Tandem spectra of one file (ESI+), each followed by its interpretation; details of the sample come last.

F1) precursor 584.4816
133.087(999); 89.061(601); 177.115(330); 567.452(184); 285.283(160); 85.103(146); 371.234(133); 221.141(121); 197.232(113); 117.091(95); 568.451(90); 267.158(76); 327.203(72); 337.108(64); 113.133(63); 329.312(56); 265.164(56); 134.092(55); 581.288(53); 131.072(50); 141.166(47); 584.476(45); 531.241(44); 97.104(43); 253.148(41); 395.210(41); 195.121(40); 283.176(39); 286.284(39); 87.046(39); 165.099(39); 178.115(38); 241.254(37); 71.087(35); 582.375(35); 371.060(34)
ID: Mass differences fit NH3 to 567.452. Small ions: 113.133 C8H17+, 89.061 C4H9O2+. Commonly read as 89.061 (polyethylene glycol unit), though other structures fit. Formula: undetermined. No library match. RT 8.1 min.

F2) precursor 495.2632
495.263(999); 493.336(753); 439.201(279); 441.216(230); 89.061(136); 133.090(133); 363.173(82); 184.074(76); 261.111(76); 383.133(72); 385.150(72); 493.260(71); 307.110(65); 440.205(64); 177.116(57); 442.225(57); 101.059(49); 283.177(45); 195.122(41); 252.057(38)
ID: Tentative composition C30H40O4P+. A better scan would help confirm this. RT 8.1 min.

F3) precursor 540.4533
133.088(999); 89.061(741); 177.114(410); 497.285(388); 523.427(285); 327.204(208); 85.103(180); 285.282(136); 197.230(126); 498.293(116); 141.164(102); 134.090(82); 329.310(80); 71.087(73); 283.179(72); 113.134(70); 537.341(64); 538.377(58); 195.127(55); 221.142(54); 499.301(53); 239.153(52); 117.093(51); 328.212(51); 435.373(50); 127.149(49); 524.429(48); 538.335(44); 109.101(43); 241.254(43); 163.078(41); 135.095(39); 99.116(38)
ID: The ion is C28H62NO8+. Class: Organooxygen compounds. A better scan would help confirm this. Confidence 0.94. RT 8.1 min.
Annotated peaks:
- 71.087 = C5H11+
- 109.101 = C8H13+
- 113.134 = C8H17+
- 127.149 = C9H19+
- 141.164 = C10H21+
- 241.254 = C16H33O+
- 285.282 = C18H37O2+
- 327.204 = C14H31O8+

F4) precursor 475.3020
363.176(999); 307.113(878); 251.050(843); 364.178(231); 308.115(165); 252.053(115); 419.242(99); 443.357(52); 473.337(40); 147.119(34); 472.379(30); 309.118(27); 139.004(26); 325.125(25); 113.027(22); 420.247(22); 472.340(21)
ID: The ion is C28H44O4P+. A better scan would help confirm this. Some main peaks are unassigned, so the spectrum may be mixed. RT 8.2 min.

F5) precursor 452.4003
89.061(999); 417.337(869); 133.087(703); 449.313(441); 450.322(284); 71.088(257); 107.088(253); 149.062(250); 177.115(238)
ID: Tentative composition C24H54NO6+. A better scan would help confirm this. Some main peaks are unassigned, so the spectrum may be mixed. RT 8.2 min.

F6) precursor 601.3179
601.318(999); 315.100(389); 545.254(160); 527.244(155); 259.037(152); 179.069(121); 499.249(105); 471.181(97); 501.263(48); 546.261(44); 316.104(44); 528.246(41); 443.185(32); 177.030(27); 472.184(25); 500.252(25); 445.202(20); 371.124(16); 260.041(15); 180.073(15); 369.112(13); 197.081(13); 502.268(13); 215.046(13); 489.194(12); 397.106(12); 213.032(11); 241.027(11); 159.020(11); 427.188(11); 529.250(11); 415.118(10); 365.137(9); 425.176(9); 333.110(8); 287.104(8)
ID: Tentative composition C28H51NaO10P+. A better scan would help confirm this. RT 8.2 min.

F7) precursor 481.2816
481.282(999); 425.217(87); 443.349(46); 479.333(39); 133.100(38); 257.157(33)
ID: Tentative composition C32H37N2O2+. A better scan would help confirm this. Confidence 0.71. RT 8.2 min.
Chance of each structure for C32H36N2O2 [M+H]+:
- 4-[4-(4-butoxyanilino)phenyl]-N-(4-butoxyphenyl)aniline, CCCCOc1ccc(Nc2ccc(-c3ccc(Nc4ccc(OCCCC)cc4)cc3)cc2)cc1 6%
- CCCCn1c2cc3c(=O)c4c(C)cc(C)cc4n(CCCC)c3cc2c(=O)c2c(C)cc(C)cc21 5%
- 2,5,9-tributyl-12H-quinolino[2,3-b]acridine-7,14-dione, CCCCc1ccc2[nH]c3cc4c(=O)c5cc(CCCC)ccc5n(CCCC)c4cc3c(=O)c2c1 3%
- none of these 86%
Annotated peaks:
- 133.100 = C10H13+
- 425.217 = C28H29N2O2+ loss of C4H8
- 481.282 = C32H37N2O2+ precursor

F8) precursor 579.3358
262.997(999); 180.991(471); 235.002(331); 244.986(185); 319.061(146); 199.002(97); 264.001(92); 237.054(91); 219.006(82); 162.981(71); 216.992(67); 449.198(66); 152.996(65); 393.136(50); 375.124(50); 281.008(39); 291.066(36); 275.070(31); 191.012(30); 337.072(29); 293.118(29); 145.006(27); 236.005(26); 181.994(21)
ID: Tentative composition C28H52O10P+. A better scan would help confirm this. RT 8.3 min.

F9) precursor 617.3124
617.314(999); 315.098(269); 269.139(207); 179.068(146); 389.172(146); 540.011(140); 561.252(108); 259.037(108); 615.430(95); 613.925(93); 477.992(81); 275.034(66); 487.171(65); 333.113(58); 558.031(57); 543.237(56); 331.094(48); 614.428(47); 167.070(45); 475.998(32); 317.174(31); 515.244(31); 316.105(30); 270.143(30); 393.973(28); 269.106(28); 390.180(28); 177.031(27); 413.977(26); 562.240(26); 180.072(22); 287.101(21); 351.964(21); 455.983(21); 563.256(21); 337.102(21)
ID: Mass differences fit C4H8 to 561.252. Ranked ion formulas (unconfirmed): C37H45O8+, score 0.10. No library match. RT 8.4 min.

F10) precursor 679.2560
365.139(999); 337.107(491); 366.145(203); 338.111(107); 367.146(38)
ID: Ranked ion formulas (unconfirmed): C33H43O15+, score 0.18; C40H39O10+, score 0.09; C31H44NaO15+, score 0.08. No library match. RT 8.4 min.

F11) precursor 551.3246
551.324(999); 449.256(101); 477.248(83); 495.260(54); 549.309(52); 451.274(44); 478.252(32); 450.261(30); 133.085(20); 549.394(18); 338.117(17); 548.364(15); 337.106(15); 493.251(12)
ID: Likely formula C33H43FN2O4 ([M+H]+, ion C33H44FN2O4+). A better scan would help confirm this. Confidence 0.71. RT 8.4 min.
Chance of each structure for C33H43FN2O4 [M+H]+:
- Cc1nc2c(cc(C3CCC(C)(C)CC3)n2C)c(-c2cc(F)c3c(c2C)CCCO3)c1C(OC(C)(C)C)C(=O)O 27%
- none of these 73%
Annotated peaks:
- 338.117 = C20H17FNO3+
- 477.248 = C30H34FO4+ loss of C3H10N2
- 493.251 = C29H34FN2O4+ loss of C4H10
- 495.260 = C29H36FN2O4+ loss of C4H8
- 551.324 = C33H44FN2O4+ precursor

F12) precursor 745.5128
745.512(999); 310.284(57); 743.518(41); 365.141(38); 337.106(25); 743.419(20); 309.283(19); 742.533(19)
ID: The ion is C38H74NaO12+. This ion alone may not settle the call. RT 8.5 min.

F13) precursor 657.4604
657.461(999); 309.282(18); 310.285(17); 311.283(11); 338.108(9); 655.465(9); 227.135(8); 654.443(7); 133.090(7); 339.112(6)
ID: Tentative composition C34H66NaO10+. A better scan would help confirm this. RT 8.5 min.

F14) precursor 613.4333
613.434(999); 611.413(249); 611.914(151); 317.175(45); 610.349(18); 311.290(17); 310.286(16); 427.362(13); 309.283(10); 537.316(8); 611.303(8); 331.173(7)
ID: Tentative composition C32H62NaO9+. This ion alone may not settle the call. RT 8.5 min.

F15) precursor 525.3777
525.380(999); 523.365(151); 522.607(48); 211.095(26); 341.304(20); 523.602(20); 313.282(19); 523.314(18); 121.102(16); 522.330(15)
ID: Tentative composition C28H54NaO7+. A better scan would help confirm this. RT 8.6 min.

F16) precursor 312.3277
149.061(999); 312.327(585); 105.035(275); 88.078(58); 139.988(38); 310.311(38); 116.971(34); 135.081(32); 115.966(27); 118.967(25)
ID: The ion is C20H42NO+. A better scan would help confirm this. Some main peaks are unassigned, so the spectrum may be mixed. RT 8.9 min.

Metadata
Organism: Homo sapiens
MS platform: maXis
Preparation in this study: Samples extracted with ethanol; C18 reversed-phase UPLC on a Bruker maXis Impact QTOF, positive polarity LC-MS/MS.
Clinical group: healthy late preterm infant
Material: feces
Method: C18 RP-UPLC maXis Impact positive mode
Tags: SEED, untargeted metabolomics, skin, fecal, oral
